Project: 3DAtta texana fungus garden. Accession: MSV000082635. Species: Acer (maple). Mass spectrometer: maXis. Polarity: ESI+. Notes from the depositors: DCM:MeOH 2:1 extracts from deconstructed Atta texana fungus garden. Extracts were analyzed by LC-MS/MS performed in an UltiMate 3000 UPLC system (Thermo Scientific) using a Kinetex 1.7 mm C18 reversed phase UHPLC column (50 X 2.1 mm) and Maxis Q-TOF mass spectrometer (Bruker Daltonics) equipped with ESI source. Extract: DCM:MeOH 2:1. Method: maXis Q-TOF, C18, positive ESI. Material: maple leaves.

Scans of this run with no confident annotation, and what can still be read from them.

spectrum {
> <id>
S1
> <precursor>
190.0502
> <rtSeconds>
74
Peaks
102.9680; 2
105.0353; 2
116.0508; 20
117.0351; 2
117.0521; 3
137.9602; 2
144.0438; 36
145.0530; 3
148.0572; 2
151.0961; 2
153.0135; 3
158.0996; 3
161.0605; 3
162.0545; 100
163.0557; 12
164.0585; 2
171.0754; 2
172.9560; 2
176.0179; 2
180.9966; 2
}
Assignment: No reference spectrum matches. Ranked ion formulas (unconfirmed): C10H8NO3+ (score 0.96, explains 37%). The first would be C10H7NO3 as [M+H]+. Assuming C10H8NO3+: fragments: 162.0545 C9H8NO2+, 144.0438 C9H6NO+. Losses from the precursor: CO to 162.0545, CH2O2 to 144.0438, C2H2O3 to 116.0508.

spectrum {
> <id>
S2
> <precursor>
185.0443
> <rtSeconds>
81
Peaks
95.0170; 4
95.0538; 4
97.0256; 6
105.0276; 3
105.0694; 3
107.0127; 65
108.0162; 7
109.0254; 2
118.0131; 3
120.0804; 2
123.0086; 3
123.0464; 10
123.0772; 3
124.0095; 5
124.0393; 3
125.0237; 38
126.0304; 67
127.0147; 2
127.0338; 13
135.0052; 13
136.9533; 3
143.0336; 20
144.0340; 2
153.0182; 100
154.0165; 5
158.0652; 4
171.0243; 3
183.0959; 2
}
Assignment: [M+H]+ of C8H8O5; best candidate, uncertain: Methylgallate, COC(=O)c1cc(O)c(O)c(O)c1. Likely class: Benzene and substituted derivatives. Confidence 0.64.
Ranked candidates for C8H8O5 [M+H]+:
  64% Methylgallate, COC(=O)c1cc(O)c(O)c(O)c1
  36% not listed
Assigned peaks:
  m/z 153.0182 C7H5O4+ (loss of CH4O)
  m/z 143.0336 C6H7O4+ (loss of C2H2O)
  m/z 126.0304 C6H6O3+•
  m/z 125.0237 C6H5O3+ (loss of C2H4O2)

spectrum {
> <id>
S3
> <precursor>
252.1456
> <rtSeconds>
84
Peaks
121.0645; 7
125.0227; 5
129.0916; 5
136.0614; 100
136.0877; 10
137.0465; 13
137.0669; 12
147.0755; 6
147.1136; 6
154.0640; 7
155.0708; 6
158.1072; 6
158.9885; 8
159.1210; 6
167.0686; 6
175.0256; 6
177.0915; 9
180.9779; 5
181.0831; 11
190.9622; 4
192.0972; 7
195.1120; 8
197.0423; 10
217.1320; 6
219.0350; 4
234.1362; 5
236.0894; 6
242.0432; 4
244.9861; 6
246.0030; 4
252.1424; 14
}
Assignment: C11H18N5O2+; most likely C11H17N5O2 as [M+H]+. No structure assigned. Likely class: Imidazopyrimidines. A better scan would help confirm this. Confidence 0.78.
Assigned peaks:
  m/z 252.1424 C11H18N5O2+ (precursor)
  m/z 195.1120 C10H15N2O2+ (loss of CH3N3)
  m/z 147.1136 C6H15N2O2+ (loss of C5H3N3)
  m/z 137.0465 C5H5N4O+ (loss of C6H13NO)
  m/z 136.0614 C5H6N5+ (loss of C6H12O2)
  m/z 129.0916 C7H13O2+ (loss of C4H5N5)
  m/z 121.0645 C8H9O+ (loss of C3H9N5O)

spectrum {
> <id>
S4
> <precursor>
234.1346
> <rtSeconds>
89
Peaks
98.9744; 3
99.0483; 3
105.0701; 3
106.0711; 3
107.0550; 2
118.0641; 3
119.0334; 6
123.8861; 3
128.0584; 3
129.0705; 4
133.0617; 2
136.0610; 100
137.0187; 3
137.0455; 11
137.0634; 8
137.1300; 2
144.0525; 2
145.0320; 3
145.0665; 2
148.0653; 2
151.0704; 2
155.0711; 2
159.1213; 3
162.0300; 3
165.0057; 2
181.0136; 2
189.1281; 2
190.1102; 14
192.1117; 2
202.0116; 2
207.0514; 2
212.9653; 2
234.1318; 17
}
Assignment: Best ion formula, uncertain: C11H16N5O+. This ion alone may not settle the call. Confidence 0.76.
Assigned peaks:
  m/z 234.1318 C11H16N5O+ (precursor)
  m/z 137.0455 C5H5N4O+ (loss of C6H11N)
  m/z 136.0610 C5H6N5+ (loss of C6H10O)

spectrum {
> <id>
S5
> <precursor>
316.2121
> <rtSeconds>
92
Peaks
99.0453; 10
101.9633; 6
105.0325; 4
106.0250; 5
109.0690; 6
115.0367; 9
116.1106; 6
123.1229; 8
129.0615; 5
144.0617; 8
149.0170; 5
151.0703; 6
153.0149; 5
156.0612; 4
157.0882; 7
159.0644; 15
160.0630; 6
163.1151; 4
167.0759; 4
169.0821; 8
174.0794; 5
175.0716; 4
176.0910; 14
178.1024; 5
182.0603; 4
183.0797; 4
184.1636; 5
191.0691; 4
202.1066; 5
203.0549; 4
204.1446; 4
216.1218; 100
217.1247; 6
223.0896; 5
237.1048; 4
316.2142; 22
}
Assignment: Best ion formula, uncertain: C16H30NO5+. Confidence 0.81.
Ranked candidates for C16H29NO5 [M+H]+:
  19% COC(=O)CCC(=O)OCCN1C(C)(C)CC(O)CC1(C)C
  11% C=C(CC(=O)OC)OOCCN1C(C)(C)CC(O)CC1(C)C
  4% COC(=O)CCC(=O)OCCN1C(C)(C)CCC(O)C1(C)C
  66% not listed
Assigned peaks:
  m/z 316.2142 C16H30NO5+ (precursor)
  m/z 216.1218 C10H18NO4+ (loss of C6H12O)
  m/z 202.1066 C9H16NO4+ (loss of C7H14O)
  m/z 176.0910 C7H14NO4+ (loss of C9H16O)
  m/z 159.0644 C7H11O4+ (loss of C9H19NO)

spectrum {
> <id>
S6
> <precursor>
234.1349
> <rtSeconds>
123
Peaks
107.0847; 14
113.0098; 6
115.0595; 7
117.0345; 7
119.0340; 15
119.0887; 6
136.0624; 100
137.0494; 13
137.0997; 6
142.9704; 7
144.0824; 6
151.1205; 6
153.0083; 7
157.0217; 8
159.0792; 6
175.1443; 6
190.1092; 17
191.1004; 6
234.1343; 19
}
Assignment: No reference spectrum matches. Formula: undetermined.

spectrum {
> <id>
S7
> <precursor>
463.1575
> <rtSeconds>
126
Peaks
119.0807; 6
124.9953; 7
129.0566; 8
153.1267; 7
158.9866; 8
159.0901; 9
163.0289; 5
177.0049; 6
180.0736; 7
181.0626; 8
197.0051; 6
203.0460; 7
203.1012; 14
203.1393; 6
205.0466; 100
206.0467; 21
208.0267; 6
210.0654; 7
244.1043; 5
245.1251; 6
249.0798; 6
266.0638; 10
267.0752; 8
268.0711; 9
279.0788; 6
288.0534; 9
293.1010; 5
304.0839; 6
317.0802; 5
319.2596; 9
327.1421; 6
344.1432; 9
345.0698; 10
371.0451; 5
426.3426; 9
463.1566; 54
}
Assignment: Best ion formula, uncertain: C21H28NaO10+. A better scan would help confirm this. Confidence 0.64.
Ranked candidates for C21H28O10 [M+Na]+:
  21% COc1cc(C(O)C(CO)Oc2c(OC)cc(C(O)C(O)CO)cc2OC)ccc1O
  79% not listed
Assigned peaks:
  m/z 463.1566 C21H28NaO10+ (precursor)
  m/z 205.0466 C9H10NaO4+
  m/z 203.1393 C12H20NaO+
  m/z 197.0051 C6H6NaO6+
  m/z 181.0626 C11H10NaO+
  m/z 153.1267 C10H17O+

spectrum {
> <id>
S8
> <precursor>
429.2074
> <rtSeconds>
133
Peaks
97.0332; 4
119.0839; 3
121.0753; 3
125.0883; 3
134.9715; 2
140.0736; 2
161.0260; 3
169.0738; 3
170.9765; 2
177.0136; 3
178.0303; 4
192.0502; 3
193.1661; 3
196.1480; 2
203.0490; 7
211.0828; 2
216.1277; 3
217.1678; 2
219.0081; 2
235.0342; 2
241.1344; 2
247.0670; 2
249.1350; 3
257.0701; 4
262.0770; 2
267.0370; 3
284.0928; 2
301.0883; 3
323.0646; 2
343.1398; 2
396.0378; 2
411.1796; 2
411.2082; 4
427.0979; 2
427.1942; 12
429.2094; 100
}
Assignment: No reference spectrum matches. Formula: undetermined. Small ions: 121.0753 C7H9N2+.

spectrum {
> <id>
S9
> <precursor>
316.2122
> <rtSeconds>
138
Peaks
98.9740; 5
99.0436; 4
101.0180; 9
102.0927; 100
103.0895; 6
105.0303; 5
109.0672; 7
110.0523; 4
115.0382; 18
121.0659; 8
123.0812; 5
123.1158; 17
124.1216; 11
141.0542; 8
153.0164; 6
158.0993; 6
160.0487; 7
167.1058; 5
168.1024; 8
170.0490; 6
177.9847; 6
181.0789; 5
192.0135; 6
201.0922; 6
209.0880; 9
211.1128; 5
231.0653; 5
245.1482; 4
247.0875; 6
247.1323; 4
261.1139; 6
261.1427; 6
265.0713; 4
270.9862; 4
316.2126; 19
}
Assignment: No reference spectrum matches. Formula: undetermined. Small ions: 168.1024 C9H14NO2+, 123.1158 C9H15+, 123.0812 C8H11O+, 115.0382 C5H7O3+.

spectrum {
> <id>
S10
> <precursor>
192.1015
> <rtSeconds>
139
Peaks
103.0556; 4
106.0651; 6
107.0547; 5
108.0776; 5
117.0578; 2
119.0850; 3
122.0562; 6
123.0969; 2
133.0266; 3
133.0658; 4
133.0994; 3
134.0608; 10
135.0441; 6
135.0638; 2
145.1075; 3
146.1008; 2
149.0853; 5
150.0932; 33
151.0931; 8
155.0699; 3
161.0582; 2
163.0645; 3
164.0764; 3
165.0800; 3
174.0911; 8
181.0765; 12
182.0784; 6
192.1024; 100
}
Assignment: The ion is C11H14NO2+.

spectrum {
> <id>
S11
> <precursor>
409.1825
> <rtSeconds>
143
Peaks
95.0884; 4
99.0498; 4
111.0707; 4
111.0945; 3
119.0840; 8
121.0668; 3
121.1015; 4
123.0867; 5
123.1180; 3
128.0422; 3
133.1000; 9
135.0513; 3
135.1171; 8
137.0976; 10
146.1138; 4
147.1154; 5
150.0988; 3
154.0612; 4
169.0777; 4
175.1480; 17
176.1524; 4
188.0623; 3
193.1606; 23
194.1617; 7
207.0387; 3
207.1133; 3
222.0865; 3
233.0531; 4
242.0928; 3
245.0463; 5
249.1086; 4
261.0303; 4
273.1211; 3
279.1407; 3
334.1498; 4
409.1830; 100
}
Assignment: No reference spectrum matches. Formula: undetermined. Losses from the precursor: C2H5NO2 to 334.1498. Small ions: 135.1171 C10H15+, 121.1015 C9H13+.

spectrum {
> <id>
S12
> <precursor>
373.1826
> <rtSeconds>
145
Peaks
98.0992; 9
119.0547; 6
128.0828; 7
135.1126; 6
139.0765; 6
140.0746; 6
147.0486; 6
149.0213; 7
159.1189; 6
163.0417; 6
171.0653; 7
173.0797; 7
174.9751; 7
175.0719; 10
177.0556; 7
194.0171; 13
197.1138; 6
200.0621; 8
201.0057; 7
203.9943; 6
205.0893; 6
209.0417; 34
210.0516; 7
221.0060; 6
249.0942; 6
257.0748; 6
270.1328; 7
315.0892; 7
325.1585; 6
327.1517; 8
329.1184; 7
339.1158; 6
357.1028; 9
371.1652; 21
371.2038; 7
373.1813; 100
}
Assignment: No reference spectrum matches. Formula: undetermined. Small ions: 135.1126 C5H15N2O2+.

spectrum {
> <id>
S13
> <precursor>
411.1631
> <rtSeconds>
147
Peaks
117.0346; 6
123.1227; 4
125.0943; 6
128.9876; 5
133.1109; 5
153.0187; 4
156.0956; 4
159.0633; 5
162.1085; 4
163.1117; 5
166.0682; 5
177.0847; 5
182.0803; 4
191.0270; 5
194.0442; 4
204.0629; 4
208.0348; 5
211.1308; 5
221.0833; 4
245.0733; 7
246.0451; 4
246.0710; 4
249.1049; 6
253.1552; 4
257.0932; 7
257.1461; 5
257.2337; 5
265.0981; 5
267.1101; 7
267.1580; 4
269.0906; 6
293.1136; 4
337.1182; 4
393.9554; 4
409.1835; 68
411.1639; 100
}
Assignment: The ion is C18H28NaO9+. This ion alone may not settle the call.

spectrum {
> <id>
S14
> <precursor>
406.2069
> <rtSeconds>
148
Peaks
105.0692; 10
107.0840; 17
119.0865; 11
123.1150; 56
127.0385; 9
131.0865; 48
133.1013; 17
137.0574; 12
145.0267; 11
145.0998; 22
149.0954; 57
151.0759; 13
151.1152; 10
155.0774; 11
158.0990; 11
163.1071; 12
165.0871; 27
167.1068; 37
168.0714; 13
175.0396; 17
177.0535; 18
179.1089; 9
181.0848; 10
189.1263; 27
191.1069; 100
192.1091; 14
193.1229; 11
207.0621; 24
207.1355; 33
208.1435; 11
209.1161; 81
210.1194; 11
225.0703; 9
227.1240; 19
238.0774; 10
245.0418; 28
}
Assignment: The ion is C18H32NO9+. A better scan would help confirm this.

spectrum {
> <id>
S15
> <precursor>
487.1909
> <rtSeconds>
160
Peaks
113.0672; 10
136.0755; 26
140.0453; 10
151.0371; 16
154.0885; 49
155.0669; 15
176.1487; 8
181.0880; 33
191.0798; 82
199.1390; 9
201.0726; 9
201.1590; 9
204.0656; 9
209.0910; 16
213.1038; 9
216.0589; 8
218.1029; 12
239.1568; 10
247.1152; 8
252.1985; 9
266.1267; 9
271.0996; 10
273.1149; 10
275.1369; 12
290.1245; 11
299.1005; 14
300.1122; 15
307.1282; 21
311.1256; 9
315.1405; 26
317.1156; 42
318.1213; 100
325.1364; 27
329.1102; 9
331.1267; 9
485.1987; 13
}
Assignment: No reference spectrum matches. Formula: undetermined. Losses from the precursor: C6H10O5 to 325.1364, C6H12O6 to 307.1282.
